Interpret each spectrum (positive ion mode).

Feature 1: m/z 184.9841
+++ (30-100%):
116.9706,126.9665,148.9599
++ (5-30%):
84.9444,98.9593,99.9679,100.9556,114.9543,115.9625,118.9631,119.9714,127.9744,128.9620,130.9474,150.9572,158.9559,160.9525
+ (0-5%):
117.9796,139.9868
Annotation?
Reads as inorganic or metal-containing ion. Confidence 0.80. Elutes at 11.1 min.

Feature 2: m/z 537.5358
+++ (30-100%):
282.2792 [C18H36NO+]
++ (5-30%):
281.2953 [C18H37N2+],283.2828,299.3053 [C18H39N2O+],318.7927,336.8026,363.7901,381.8005,408.7895,426.7958,453.7878
+ (0-5%):
289.7907,300.3048,319.7957,354.8128,364.7928,379.7847,415.8075,471.7935,537.5347 [precursor]
Annotation?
[M+H]+ of C34H68N2O2; a weak lead is N-[2-(hexadecanoylamino)ethyl]hexadecanamide, CCCCCCCCCCCCCCCC(=O)NCCNC(=O)CCCCCCCCCCCCCCC or something close to it. Confidence 0.68. Elutes at 11.2 min.
Candidates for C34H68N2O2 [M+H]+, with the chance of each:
- N-[2-(hexadecanoylamino)ethyl]hexadecanamide, CCCCCCCCCCCCCCCC(=O)NCCNC(=O)CCCCCCCCCCCCCCC, p=0.68
- none of these, p=0.32

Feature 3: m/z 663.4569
+++ (30-100%):
117.0896,351.2255,371.2407 [C27H31O+],380.2456,380.7449,389.2494,409.2669,409.7689,438.2878,438.7903,447.2943,467.3093,467.8112,495.2665 [C30H40O4P+],496.3293,496.8266,505.3332,525.3522 [C33H50O3P+],525.8527,551.3256 [C34H48O4P+],554.3729
++ (5-30%):
175.1313,313.1989 [C24H25+],331.2094 [C24H27O+],496.2702,563.3748,607.3933 [C38H56O4P+ loss of C4H8],621.4146 [C39H58O4P+ loss of C3H6]
Annotation?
C42H64O4P+; most likely C42H63O4P as [M+H]+. No structure assigned. A better scan would help confirm this. Confidence 0.76. Elutes at 11.2 min.
Candidates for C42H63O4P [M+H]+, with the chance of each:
- Tris(2,4-di-tert-butylphenyl)phosphate, CC(C)(C)c1ccc(OP(=O)(Oc2ccc(C(C)(C)C)cc2C(C)(C)C)Oc2ccc(C(C)(C)C)cc2C(C)(C)C)c(C(C)(C)C)c1, p=0.35
- tris(2,6-ditert-butylphenyl) phosphate, CC(C)(C)c1cccc(C(C)(C)C)c1OP(=O)(Oc1c(C(C)(C)C)cccc1C(C)(C)C)Oc1c(C(C)(C)C)cccc1C(C)(C)C, p=0.06
- none of these, p=0.59

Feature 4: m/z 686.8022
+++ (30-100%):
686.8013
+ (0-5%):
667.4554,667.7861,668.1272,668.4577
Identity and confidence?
Reads as inorganic or metal-containing ion. A better scan would help confirm this. Confidence 0.74. Elutes at 11.4 min.

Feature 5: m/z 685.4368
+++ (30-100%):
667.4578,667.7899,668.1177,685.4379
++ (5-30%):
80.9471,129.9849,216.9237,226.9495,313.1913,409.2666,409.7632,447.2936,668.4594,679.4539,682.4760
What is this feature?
Best ion formula, uncertain: C42H63NaO4P+. This ion alone may not settle the call. Some main peaks are unassigned, so the spectrum may be mixed. Elutes at 11.4 min.

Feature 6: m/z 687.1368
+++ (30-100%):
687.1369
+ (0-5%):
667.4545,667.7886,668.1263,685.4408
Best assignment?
Reads as inorganic or metal-containing ion. A better scan would help confirm this. Confidence 0.70. Elutes at 11.4 min.

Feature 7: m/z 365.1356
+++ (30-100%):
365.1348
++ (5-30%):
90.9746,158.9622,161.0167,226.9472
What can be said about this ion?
Best ion formula, uncertain: C20H22NaO5+. A better scan would help confirm this. Elutes at 11.4 min.

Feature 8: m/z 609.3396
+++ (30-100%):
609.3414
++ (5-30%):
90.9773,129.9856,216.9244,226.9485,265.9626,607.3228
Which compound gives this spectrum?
Best ion formula, uncertain: C34H50NaO8+. A better scan would help confirm this. Elutes at 11.5 min.

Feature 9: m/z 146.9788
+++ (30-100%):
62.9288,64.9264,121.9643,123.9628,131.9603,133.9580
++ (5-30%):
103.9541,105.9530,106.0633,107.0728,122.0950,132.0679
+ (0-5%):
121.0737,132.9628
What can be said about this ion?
Reads as inorganic or metal-containing ion. Confidence 0.80. Elutes at 12.2 min.

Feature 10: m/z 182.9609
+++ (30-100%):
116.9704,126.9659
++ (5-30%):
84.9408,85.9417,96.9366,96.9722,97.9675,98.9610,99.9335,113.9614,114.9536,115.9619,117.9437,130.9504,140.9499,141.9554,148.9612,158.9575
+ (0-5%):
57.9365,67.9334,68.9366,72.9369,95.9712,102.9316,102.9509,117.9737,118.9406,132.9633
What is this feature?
Reads as inorganic or metal-containing ion. Confidence 0.80. Elutes at 12.3 min.

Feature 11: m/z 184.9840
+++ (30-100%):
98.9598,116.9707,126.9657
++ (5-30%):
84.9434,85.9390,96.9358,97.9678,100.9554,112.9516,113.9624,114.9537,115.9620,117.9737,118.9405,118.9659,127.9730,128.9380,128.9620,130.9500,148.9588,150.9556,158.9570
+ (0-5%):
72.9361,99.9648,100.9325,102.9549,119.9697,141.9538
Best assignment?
Reads as inorganic or metal-containing ion. Confidence 0.80. Elutes at 12.3 min.

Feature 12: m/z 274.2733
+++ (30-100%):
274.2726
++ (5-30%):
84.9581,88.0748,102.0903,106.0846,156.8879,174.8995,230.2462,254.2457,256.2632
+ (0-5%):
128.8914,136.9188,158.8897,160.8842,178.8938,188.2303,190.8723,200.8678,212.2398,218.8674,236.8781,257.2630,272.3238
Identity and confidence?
The ion is C16H36NO2+. Elutes at 12.3 min.

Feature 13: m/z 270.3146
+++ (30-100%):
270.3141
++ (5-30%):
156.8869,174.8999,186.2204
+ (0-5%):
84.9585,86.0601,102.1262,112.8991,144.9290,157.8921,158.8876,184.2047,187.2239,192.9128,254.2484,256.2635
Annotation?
Best ion formula, uncertain: C18H40N+. Elutes at 12.3 min.

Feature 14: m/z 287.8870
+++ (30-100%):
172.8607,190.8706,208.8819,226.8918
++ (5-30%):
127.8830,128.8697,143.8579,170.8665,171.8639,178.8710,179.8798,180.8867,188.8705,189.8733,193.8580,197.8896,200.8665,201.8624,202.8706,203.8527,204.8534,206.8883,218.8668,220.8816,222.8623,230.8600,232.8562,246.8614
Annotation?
Reads as inorganic or metal-containing ion. Confidence 0.80. Elutes at 12.4 min.

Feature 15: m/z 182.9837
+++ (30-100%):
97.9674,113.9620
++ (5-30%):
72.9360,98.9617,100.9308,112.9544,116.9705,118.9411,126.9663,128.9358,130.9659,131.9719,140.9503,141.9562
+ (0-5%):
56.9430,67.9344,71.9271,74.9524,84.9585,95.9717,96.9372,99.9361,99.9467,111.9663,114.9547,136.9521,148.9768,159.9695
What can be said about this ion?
Reads as inorganic or metal-containing ion. Confidence 0.80. Elutes at 12.4 min.

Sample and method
Sample origin: Homo sapiens
MS platform: maXis
Study design: Pregnant participants took a probiotic supplement intended to promote a vaginal microbiome associated with lower risk of spontaneous preterm birth. Vaginal swabs, rectal swabs and urine were collected before and after supplementation and profiled by untargeted LC-MS/MS.
Clinical group: pregnant
Method: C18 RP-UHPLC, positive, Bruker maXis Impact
Material: rectal swab
Treatment: after probiotic supplement
Title: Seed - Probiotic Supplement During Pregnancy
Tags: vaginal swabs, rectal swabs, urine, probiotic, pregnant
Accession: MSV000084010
